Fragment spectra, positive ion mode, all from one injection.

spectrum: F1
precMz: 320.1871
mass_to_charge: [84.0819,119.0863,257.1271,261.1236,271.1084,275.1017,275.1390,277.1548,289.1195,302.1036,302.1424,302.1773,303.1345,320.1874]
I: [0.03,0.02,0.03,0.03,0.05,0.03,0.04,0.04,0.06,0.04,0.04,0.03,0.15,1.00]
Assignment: Neutral losses: H2O to 302.1773. Ion formula C18H26NO4+; adduct and structure open. This scan alone may not settle the call. Retention time: 226 s.

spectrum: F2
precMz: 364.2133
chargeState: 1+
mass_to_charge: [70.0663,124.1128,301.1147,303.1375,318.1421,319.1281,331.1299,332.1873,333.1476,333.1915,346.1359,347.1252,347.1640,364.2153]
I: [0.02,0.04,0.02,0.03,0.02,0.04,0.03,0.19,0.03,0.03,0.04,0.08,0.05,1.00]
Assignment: Neutral losses: CH4O to 332.1873. Ion formula probably C20H30NO5+. Retention time: 226 s.

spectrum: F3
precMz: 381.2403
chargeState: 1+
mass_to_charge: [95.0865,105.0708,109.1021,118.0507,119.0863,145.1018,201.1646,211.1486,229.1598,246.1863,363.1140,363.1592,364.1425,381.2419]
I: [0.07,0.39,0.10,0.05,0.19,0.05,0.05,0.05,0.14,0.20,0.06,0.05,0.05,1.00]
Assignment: Ion formula probably C20H33N2O5+. This ion alone may not settle the call. Retention time: 227 s.

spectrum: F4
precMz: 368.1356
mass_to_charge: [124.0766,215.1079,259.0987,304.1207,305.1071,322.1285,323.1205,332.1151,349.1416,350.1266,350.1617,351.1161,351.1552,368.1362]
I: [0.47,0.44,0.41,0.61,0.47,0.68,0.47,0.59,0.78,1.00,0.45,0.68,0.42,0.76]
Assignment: Neutral losses: H2O to 350.1266, 2 H2O to 332.1151, CH2O2 + H2O to 304.1207. Ion formula probably C17H22NO8+. Retention time: 227 s.

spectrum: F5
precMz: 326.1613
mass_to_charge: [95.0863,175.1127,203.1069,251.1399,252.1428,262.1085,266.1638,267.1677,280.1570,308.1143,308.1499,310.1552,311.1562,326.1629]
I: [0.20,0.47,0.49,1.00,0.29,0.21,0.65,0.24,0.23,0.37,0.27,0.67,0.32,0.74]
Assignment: Neutral losses: CH2O2 to 280.1570. Ion C16H24NO6+, likely [M+H]+ of C16H23NO6; structure open. Retention time: 229 s.

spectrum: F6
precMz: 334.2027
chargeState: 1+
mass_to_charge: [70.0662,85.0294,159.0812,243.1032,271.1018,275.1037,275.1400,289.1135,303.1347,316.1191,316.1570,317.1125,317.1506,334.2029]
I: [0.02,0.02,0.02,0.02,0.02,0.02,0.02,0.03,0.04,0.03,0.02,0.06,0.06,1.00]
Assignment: Ion formula probably C19H28NO4+. This scan alone may not settle the call. Retention time: 229 s.

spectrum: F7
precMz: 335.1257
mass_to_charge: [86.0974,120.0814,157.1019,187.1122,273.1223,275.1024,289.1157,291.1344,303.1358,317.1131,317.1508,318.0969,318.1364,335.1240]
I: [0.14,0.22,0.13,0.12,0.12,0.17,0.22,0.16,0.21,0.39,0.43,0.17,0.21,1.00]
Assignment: Ion formula C16H19N2O6+; adduct and structure open. Retention time: 230 s.

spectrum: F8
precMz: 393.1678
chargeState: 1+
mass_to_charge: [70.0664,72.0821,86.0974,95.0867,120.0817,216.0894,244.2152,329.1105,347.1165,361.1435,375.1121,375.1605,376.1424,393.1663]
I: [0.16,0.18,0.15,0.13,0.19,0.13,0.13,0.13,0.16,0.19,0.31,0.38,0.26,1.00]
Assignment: Likely metal adduct ion. Retention time: 230 s.

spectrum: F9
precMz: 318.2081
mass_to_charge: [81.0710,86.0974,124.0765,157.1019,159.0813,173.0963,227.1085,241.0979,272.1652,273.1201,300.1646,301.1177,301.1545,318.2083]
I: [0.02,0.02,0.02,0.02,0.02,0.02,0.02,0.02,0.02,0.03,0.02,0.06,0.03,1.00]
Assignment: Ion formula probably C19H28NO3+. This scan alone may not settle the call. Retention time: 231 s.

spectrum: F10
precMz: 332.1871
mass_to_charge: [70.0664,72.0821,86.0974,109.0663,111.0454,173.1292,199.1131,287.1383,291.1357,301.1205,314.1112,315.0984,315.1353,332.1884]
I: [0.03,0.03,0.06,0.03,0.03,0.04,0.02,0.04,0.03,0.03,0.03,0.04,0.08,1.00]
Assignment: Ion formula probably C19H26NO4+. This scan alone may not settle the call. Retention time: 231 s.

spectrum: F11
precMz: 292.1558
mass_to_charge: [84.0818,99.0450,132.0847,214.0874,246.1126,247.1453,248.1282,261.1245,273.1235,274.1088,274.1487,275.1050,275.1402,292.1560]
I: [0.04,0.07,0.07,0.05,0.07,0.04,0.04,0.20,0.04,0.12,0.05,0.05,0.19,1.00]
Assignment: Ion formula probably C16H22NO4+. Retention time: 232 s.

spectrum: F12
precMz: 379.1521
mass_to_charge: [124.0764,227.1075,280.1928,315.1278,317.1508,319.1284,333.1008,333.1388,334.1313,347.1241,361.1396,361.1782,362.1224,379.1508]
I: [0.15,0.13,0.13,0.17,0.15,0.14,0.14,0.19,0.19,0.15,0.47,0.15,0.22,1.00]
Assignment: Neutral losses: CH3NO to 334.1313. Ion formula probably C18H23N2O7+. This scan alone may not settle the call. Retention time: 233 s.

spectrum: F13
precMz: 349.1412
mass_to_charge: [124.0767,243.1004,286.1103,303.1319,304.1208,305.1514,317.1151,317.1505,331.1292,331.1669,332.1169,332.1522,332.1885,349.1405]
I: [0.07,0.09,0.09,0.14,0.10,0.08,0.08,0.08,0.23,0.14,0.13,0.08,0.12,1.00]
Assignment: Neutral losses: CH4O to 317.1151, CO2 to 305.1514, CH3NO to 304.1208. Ion formula probably C17H21N2O6+. Retention time: 233 s.

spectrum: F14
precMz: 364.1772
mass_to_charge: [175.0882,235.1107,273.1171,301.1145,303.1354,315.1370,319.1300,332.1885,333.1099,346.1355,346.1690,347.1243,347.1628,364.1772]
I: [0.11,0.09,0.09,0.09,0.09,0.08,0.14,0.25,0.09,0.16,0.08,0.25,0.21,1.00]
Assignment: Ion formula C19H26NO6+; adduct and structure open. Retention time: 234 s.

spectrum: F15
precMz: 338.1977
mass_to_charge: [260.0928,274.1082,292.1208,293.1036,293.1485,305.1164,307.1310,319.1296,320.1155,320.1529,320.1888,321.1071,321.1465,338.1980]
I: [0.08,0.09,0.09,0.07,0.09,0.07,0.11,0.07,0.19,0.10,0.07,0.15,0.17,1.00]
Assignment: Neutral losses: H2O to 320.1888. Ion formula probably C18H28NO5+. Retention time: 234 s.

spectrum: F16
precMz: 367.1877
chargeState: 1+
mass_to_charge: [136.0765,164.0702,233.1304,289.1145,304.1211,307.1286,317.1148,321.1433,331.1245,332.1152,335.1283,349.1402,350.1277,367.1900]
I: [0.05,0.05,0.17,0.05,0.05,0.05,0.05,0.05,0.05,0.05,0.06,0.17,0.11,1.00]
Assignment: Ion formula probably C18H27N2O6+. This ion alone may not settle the call. Retention time: 234 s.

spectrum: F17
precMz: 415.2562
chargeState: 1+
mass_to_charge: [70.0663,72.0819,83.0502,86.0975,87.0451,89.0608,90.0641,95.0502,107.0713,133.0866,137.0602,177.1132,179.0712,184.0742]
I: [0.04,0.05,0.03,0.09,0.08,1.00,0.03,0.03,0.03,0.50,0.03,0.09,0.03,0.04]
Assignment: Likely Nonaethylene glycol, OCCOCCOCCOCCOCCOCCOCCOCCOCCO (C18H38O10, [M+H]+). Retention time: 235 s.
Chance of each structure for C18H38O10 [M+H]+: Nonaethylene glycol, OCCOCCOCCOCCOCCOCCOCCOCCOCCO: 72% | other: 28%

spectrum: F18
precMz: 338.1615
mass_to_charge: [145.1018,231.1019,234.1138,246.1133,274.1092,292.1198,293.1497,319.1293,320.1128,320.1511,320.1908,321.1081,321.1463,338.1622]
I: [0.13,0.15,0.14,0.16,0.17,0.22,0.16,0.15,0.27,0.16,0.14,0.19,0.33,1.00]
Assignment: Neutral losses: H2O to 320.1511, C2H6O to 292.1198. Ion formula probably C17H24NO6+. Retention time: 236 s.

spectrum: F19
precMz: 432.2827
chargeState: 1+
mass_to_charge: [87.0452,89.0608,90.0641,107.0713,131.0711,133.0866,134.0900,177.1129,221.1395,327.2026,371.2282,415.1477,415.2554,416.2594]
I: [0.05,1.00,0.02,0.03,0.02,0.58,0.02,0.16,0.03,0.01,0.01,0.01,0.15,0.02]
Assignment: Neutral losses: NH3 to 415.2554. Likely Nonaethylene glycol, OCCOCCOCCOCCOCCOCCOCCOCCOCCO (C18H38O10, [M+NH4]+). Retention time: 236 s.
Chance of each structure for C18H38O10 [M+NH4]+: Nonaethylene glycol, OCCOCCOCCOCCOCCOCCOCCOCCOCCO: 88% | other: 12%

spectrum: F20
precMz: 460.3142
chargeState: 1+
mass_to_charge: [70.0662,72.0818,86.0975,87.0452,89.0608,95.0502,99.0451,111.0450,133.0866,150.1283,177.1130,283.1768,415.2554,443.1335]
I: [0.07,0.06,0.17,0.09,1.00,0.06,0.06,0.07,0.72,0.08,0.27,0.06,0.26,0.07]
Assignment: Neutral losses: C2H7N to 415.2554. Ion C20H46NO10+, likely [M+NH4]+ of C20H42O10; structure open. Likely class: Organooxygen compounds. Retention time: 237 s.
Chance of each structure for C20H42O10 [M+NH4]+: PEG-10EO, CCOCCOCCOCCOCCOCCOCCOCCOCCOCCO: 30% | OCCOCCOCCOCCOCCCCOCCOCCOCCOCCO: 28% | other: 42%

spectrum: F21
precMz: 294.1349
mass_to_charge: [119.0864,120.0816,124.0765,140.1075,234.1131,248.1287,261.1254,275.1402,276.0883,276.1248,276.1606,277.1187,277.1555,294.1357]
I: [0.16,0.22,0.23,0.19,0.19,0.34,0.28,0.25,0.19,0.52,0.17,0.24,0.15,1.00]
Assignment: Neutral losses: H2O to 276.1248, CH2O2 to 248.1287, C2H4O2 to 234.1131. Ion C15H20NO5+, likely [M+H]+ of C15H19NO5; structure open. Retention time: 238 s.

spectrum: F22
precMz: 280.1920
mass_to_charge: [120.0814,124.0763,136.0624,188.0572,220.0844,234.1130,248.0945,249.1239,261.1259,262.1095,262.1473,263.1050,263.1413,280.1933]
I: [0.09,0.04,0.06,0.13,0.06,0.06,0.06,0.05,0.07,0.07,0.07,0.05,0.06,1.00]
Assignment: Ion formula probably C16H26NO3+. This scan alone may not settle the call. Retention time: 238 s.

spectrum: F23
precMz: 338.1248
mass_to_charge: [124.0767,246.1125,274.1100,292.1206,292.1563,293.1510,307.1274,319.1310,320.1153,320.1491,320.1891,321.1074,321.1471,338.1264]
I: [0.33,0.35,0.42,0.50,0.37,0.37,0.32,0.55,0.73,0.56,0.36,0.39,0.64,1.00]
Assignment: Neutral losses: H2O to 320.1153, CH2O2 to 292.1206, CH2O2 + H2O to 274.1100. Ion C16H20NO7+, likely [M+H]+ of C16H19NO7; structure open. Retention time: 238 s.

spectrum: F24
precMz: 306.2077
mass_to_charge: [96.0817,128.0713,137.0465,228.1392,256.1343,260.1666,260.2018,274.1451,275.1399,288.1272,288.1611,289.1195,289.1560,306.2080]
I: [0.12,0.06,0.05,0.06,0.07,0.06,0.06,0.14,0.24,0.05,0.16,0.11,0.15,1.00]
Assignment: Neutral losses: CH2O2 to 260.2018, C2H6O to 260.1666. Ion formula probably C18H28NO3+. Retention time: 239 s.

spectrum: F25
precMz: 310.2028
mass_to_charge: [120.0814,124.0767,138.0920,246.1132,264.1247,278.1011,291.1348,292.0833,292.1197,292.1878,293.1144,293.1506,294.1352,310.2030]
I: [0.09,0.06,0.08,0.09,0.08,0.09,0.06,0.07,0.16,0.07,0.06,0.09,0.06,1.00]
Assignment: Ion formula C17H28NO4+; adduct and structure open. This scan alone may not settle the call. Retention time: 240 s.

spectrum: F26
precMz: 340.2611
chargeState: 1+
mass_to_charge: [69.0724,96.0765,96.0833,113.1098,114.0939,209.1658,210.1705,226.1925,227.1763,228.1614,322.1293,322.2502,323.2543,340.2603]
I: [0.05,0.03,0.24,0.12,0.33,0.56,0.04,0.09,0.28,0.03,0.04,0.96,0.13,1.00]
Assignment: Neutral losses: H2O to 322.2502. Likely O=C1CCCCCNC(=O)CCCCCNC(=O)CCCCCN1 (C18H33N3O3, [M+H]+). This scan alone may not settle the call. Retention time: 241 s.
Chance of each structure for C18H33N3O3 [M+H]+: O=C1CCCCCNC(=O)CCCCCNC(=O)CCCCCN1: 70% | other: 30%

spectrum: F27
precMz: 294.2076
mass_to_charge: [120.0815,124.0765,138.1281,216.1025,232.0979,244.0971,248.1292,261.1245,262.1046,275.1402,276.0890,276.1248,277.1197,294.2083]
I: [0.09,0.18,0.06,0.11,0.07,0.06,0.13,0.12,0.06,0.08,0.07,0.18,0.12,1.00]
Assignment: Ion C17H28NO3+, likely [M+H]+ of C17H27NO3; structure open. Retention time: 241 s.

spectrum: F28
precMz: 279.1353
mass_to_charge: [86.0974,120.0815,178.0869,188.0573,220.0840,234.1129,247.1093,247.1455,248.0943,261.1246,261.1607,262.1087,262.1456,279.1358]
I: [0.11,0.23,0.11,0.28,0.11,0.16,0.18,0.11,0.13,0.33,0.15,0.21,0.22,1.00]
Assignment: Neutral losses: NH3 to 262.1087, H2O to 261.1246, CH4O to 247.1093, CH3NO to 234.1129. Ion formula probably C14H19N2O4+. This scan alone may not settle the call. Retention time: 241 s.

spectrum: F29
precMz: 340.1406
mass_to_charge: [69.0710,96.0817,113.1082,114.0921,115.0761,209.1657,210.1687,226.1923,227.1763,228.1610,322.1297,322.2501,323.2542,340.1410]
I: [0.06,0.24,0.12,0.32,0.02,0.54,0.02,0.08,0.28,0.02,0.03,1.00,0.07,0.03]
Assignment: Ion formula probably C16H22NO7+. This scan alone may not settle the call. Much of the strong signal is not assigned to this ion. Retention time: 241 s.

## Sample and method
Listed for the study as a whole: Synechococcus, environmental samples
Acquired on: Q Exactive
Sample: method: Pos mode, MS2
Title: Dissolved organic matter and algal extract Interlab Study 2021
Keywords: Marine water, Phytoplankton
